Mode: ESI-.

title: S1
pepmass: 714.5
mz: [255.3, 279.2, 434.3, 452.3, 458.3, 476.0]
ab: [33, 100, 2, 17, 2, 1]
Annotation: Best ion formula, uncertain: C39H73NO8P-. The call may need more than this one scan.

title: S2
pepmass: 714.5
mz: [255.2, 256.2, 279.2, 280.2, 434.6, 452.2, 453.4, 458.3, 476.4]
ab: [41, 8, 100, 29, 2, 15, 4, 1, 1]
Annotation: Best ion formula, uncertain: C39H73NO8P-. The call may need more than this one scan.

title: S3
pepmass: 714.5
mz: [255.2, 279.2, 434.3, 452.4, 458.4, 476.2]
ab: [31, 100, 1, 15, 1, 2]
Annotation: Best ion formula, uncertain: C39H73NO8P-. The call may need more than this one scan. (p = 0.57).

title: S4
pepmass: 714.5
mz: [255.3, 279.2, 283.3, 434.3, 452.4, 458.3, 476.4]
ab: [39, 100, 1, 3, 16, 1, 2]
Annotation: Best ion formula, uncertain: C39H73NO8P-. The call may need more than this one scan.

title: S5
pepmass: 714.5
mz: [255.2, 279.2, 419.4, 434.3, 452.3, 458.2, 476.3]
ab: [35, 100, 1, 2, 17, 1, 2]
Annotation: Best ion formula, uncertain: C39H73NO8P-. The call may need more than this one scan. (p = 0.54).

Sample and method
MS platform: LTQ-FT
